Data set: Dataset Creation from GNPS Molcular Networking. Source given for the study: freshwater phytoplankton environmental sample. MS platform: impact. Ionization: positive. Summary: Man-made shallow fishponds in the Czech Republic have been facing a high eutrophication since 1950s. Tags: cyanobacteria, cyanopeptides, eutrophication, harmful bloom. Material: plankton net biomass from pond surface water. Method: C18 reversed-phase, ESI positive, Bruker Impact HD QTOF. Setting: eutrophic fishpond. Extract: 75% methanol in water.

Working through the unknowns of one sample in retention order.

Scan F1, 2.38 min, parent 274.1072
major (above 10% of base peak):
187.037 [C9H8NaO3+ loss of C4H9NO]; 118.086 [C5H12NO2+]; 274.105 [C13H17NNaO4+ precursor]
minor (below 10%):
188.039; 160.108; 189.035; 215.032
Result: Tentative composition C13H17NNaO4+.

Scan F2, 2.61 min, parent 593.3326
major (above 10% of base peak):
561.303 [C27H41N6O7+ loss of CH4O]; 543.292 [C27H39N6O6+ loss of CH6O2]; 562.305; 266.186 [C14H24N3O2+]; 501.270 [C26H37N4O6+ loss of C2H8N2O2]; 593.331 [C28H45N6O8+ precursor]; 140.107 [C8H14NO+]; 544.296
minor (below 10%):
291.181; 309.192; 559.286 [C27H39N6O7+ loss of CH6O]; 502.272; 563.310; 560.289; 541.275
Result: Tentative composition C28H45N6O8+. Class: Carboxylic acids and derivatives.

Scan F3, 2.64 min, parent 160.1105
major (above 10% of base peak):
101.059 [C5H9O2+ loss of CH5N3]; 98.060 [C5H8NO+ loss of CH6N2O]
minor (below 10%):
160.108 [C6H14N3O2+ precursor]; 102.063; 86.060 [C4H8NO+ loss of C2H6N2O]; 102.091 [C5H12NO+ loss of CH2N2O]; 118.087; 99.063; 111.056
Result: Likely formula C6H13N3O2 ([M+H]+, ion C6H14N3O2+).

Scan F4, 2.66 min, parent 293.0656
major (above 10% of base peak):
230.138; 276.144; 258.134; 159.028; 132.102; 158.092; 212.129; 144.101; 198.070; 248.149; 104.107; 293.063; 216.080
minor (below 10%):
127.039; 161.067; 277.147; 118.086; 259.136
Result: Fragments with one fitting formula: 158.092 C6H12N3O2+, 118.086 C5H12NO2+. Formula: undetermined. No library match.

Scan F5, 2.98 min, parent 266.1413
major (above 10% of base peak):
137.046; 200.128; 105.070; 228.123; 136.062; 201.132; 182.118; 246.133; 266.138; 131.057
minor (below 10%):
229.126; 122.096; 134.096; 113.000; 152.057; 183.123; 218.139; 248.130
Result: Tentative composition C14H20NO4+. Another ion of the same compound would help confirm this.

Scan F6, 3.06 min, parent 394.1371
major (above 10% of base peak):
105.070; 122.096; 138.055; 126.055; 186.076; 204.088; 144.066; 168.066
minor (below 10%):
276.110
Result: Tentative formulas, best first: C15H24NO11+ (96% of fragment height). Assuming C15H24NO11+: peaks explained: 204.088 C8H14NO5+, 186.076 C8H12NO4+, 168.066 C8H10NO3+, 105.070 C8H9+. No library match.

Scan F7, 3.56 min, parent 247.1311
major (above 10% of base peak):
184.097 [C9H14NO3+ loss of CH5NO2]; 118.086 [C5H12NO2+ from *NC(C(=O)O)C(C)C]; 130.050 [C5H8NO3+ from *C(=O)CCC(N)C(=O)O]; 156.102 [C8H14NO2+ loss of C2H5NO3]; 230.102 [C10H16NO5+ loss of NH3]; 84.044 [C4H6NO+]; 185.099; 136.061 [C4H10NO4+]
minor (below 10%):
119.089; 102.055 [C4H8NO2+ from *CCC(N)C(=O)O]; 247.131 [C10H19N2O5+ precursor]; 132.103 [C6H14NO2+]; 85.029 [C4H5O2+]; 183.112 [C9H15N2O2+ loss of CH2O2 + H2O]; 141.103 [C7H13N2O+]; 120.080 [C8H10N+]; 138.092 [C8H12NO+]; 231.107
Result: [M+H]+ of C10H18N2O5, probably gamma-glutamylvaline, CC(C)C(NC(=O)CCC(N)C(=O)O)C(=O)O. Class: Carboxylic acids and derivatives.
Possible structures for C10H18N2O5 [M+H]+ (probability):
gamma-glutamylvaline, CC(C)C(NC(=O)CCC(N)C(=O)O)C(=O)O, p=70%
2-amino-5-[[(1S)-1-carboxybutyl]amino]-5-oxopentanoic acid, CCCC(NC(=O)CCC(N)C(=O)O)C(=O)O, p=8%
none of these, p=22%

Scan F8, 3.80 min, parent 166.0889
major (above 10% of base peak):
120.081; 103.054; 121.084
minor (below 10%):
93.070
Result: Formula: undetermined. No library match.

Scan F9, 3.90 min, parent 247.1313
major (above 10% of base peak):
184.097 [C9H14NO3+ loss of CH5NO2]; 118.086 [C5H12NO2+ from *NC(C(=O)O)C(C)C]; 130.050 [C5H8NO3+ from *C(=O)CCC(N)C(=O)O]; 230.102 [C10H16NO5+ loss of NH3]; 156.102 [C8H14NO2+ loss of C2H5NO3]; 84.044 [C4H6NO+]; 85.028 [C4H5O2+]; 185.100
minor (below 10%):
102.055 [C4H8NO2+ from *CCC(N)C(=O)O]; 119.090; 187.097 [C9H15O4+ loss of CH4N2O]; 131.053; 132.102 [C6H14NO2+]; 183.112 [C9H15N2O2+ loss of CH2O2 + H2O]; 247.129 [C10H19N2O5+ precursor]; 138.092; 157.105; 231.106
Result: [M+H]+ of C10H18N2O5, probably gamma-glutamylvaline, CC(C)C(NC(=O)CCC(N)C(=O)O)C(=O)O. Class: Carboxylic acids and derivatives.
Possible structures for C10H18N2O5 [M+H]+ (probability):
gamma-glutamylvaline, CC(C)C(NC(=O)CCC(N)C(=O)O)C(=O)O, p=70%
2-amino-5-[[(1S)-1-carboxybutyl]amino]-5-oxopentanoic acid, CCCC(NC(=O)CCC(N)C(=O)O)C(=O)O, p=8%
none of these, p=22%

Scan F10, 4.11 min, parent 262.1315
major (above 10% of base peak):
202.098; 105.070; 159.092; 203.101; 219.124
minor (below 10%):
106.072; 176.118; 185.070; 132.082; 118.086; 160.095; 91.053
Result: Neutral losses: HNCO to 219.124. Fragments with one fitting formula: 105.070 C8H9+. Formula: undetermined. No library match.

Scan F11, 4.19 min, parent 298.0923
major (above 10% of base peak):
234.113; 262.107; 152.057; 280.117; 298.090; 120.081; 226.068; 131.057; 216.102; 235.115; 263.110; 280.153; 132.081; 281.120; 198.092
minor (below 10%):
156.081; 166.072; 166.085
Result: Fragments with one fitting formula: 132.081 C9H10N+, 120.081 C8H10N+. Often a marker: 120.081 (phenylalanine immonium); isomers are possible. Formula: undetermined. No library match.

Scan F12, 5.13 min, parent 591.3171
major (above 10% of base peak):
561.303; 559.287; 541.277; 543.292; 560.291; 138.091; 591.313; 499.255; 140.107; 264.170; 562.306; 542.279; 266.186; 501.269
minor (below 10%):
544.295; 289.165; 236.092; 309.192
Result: Neutral losses: CH2O to 561.303, CH4O to 559.287. Formula: undetermined. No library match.

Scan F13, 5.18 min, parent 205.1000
major (above 10% of base peak):
146.060 [C9H8NO+ loss of C2H5NO]; 118.065 [C8H8N+ from *c1c[nH]c2ccccc12]; 188.070 [C11H10NO2+ loss of NH3]; 144.081 [C10H10N+ loss of CH3NO2]; 159.092 [C10H11N2+ tryptophan immonium]; 132.081 [C9H10N+ from *Cc1c[nH]c2ccccc12]
minor (below 10%):
147.063; 170.060 [C11H8NO+ loss of H2O + NH3]; 143.073; 142.066 [C10H8N+ loss of CH5NO2]; 189.074; 130.065; 145.084
Result: [M+H]+ of C11H12N2O2, probably Tryptophan, NC(Cc1c[nH]c2ccccc12)C(=O)O. Class: Indoles and derivatives.
Possible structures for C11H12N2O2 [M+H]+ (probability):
Tryptophan, NC(Cc1c[nH]c2ccccc12)C(=O)O, p=71%
none of these, p=29%

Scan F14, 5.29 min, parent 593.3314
major (above 10% of base peak):
561.303 [C27H41N6O7+ loss of CH4O]; 543.292 [C27H39N6O6+ loss of CH6O2]; 562.307; 140.107 [C8H14NO+]; 559.288 [C27H39N6O7+ loss of CH6O]; 266.186 [C14H24N3O2+]; 593.328 [C28H45N6O8+ precursor]; 501.271 [C26H37N4O6+ loss of C2H8N2O2]; 544.296; 560.291; 541.276 [C27H37N6O6+ loss of CH8O2]
minor (below 10%):
138.091 [C8H12NO+]; 542.280; 309.193; 291.182; 264.170 [C14H22N3O2+]; 499.258 [C26H35N4O6+ loss of C2H10N2O2]; 502.272
Result: Tentative composition C28H45N6O8+. Class: Carboxylic acids and derivatives.

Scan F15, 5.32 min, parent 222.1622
major (above 10% of base peak):
105.070 [C8H9+]; 101.070 [C4H9N2O+]; 205.134 [C12H17N2O+ loss of NH3]; 122.096 [C8H12N+]
minor (below 10%):
106.073; 206.136; 123.099
Result: Likely formula C12H19N3O ([M+H]+, ion C12H20N3O+).

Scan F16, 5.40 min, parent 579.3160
major (above 10% of base peak):
561.303 [C27H41N6O7+ loss of H2O]; 547.288 [C26H39N6O7+ loss of CH4O]; 579.314 [C27H43N6O8+ precursor]; 543.293 [C27H39N6O6+ loss of 2 H2O]; 140.107 [C8H14NO+]; 562.306; 266.186 [C14H24N3O2+]; 548.290; 529.278 [C26H37N6O6+ loss of CH6O2]; 158.092 [C6H12N3O2+]; 487.255 [C25H35N4O6+ loss of C2H8N2O2]; 501.270 [C26H37N4O6+ loss of CH6N2O2]; 544.295; 291.181; 309.192
minor (below 10%):
530.280; 502.273; 488.260
Result: Likely formula C27H42N6O8 ([M+H]+, ion C27H43N6O8+).

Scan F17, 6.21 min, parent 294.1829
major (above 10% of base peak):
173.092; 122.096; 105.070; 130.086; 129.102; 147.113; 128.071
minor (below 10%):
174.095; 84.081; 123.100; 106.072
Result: Tentative formulas, best first: C15H24N3O3+ (80% of fragment height). Assuming C15H24N3O3+: main product ions: 173.092 C7H13N2O3+, 147.113 C6H15N2O2+, 130.086 C6H12NO2+, 129.102 C6H13N2O+, 128.071 C6H10NO2+, 122.096 C8H12N+, 105.070 C8H9+, 84.081 C5H10N+. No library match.

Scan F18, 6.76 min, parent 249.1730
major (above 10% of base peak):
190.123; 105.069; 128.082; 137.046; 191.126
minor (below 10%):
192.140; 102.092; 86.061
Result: Tentative formulas, best first: C13H21N4O+ (84% of fragment height). If right, neutral C13H20N4O, [M+H]+. Assuming C13H21N4O+: fragments: 190.123 C12H16NO+, 137.046 C5H5N4O+, 128.082 C5H10N3O+, 105.069 C8H9+, 102.092 C5H12NO+, 86.061 C4H8NO+. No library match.

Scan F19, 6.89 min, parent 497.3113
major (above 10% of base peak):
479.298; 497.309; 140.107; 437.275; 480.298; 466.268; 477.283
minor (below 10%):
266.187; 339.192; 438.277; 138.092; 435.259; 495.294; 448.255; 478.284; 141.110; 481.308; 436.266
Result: Neutral losses: H2O to 479.298, CH5N to 466.268. Fragments with one fitting formula: 138.092 C8H12NO+. Formula: undetermined. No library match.

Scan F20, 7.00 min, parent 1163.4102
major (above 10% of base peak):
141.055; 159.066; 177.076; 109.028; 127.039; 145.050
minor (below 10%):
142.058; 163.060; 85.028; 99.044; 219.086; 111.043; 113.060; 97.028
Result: Fragments with one fitting formula: 141.055 C7H9O3+, 85.028 C4H5O2+. Formula: undetermined. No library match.

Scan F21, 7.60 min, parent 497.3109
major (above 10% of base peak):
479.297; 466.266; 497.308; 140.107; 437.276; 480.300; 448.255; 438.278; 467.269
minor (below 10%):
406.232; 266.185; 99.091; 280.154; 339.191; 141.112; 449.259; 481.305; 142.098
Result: Neutral losses: H2O to 479.297, CH5N to 466.266. Fragments with one fitting formula: 99.091 C5H11N2+. Formula: undetermined. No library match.

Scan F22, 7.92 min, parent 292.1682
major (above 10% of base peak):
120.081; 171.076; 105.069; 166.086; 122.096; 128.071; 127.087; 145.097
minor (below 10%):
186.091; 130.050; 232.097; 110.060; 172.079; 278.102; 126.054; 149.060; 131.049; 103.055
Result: Fragments with one fitting formula: 130.050 C5H8NO3+, 127.087 C6H11N2O+, 122.096 C8H12N+, 120.081 C8H10N+, 110.060 C6H8NO+, 105.069 C8H9+. Often a marker: 120.081 (phenylalanine immonium); isomers are possible. Tentative formulas, best first: C15H22N3O3+ (89% of fragment height). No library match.

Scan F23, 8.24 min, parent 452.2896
major (above 10% of base peak):
452.287 [C22H38N5O5+ precursor]; 144.113 [C6H14N3O+]; 264.159 [C15H22NO3+]
minor (below 10%):
102.091 [C5H12NO+]; 418.234; 265.162; 257.197 [C12H25N4O2+]; 435.261 [C22H35N4O5+ loss of NH3]; 161.140 [C6H17N4O+]; 126.103 [C6H12N3+]; 145.116; 292.154 [C16H22NO4+]; 127.087 [C6H11N2O+]; 86.096 [C5H12N+]; 119.118 [C5H15N2O+]; 410.265 [C21H36N3O5+ loss of CH2N2]; 432.260; 99.092
Result: Tentatively Nostosin B, CCC(C)C(NC(=O)C(O)CCc1ccc(O)cc1)C(=O)NC(CO)CCCN=C(N)N or a related isomer (C22H37N5O5, [M+H]+). Class: Phenols.
Possible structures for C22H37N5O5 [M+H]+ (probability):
Nostosin B, CCC(C)C(NC(=O)C(O)CCc1ccc(O)cc1)C(=O)NC(CO)CCCN=C(N)N, p=38%
none of these, p=62%

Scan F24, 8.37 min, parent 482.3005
major (above 10% of base peak):
450.271 [C22H36N5O5+ loss of CH4O]; 432.260 [C22H34N5O4+ loss of CH6O2]; 99.091 [C5H11N2+]; 264.159 [C15H22NO3+]; 451.274; 390.238 [C21H32N3O4+ loss of C2H8N2O2]; 433.263
minor (below 10%):
142.097 [C6H12N3O+]; 482.297 [C23H40N5O6+ precursor]; 292.154 [C16H22NO4+]; 141.114 [C6H13N4+]; 100.075 [C5H10NO+]; 265.163; 391.241
Result: Tentative composition C23H40N5O6+.

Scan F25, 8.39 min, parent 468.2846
major (above 10% of base peak):
450.271 [C22H36N5O5+ loss of H2O]; 432.260 [C22H34N5O4+ loss of 2 H2O]; 99.091 [C5H11N2+]; 264.159 [C15H22NO3+]; 158.092 [C6H12N3O2+]; 451.273; 390.239 [C21H32N3O4+ loss of CH6N2O2]; 433.263; 142.097 [C6H12N3O+]
minor (below 10%):
468.281 [C22H38N5O6+ precursor]; 292.154 [C16H22NO4+]; 100.075 [C5H10NO+]; 141.113 [C6H13N4+]; 265.163; 391.241; 159.096
Result: Tentative composition C22H38N5O6+.
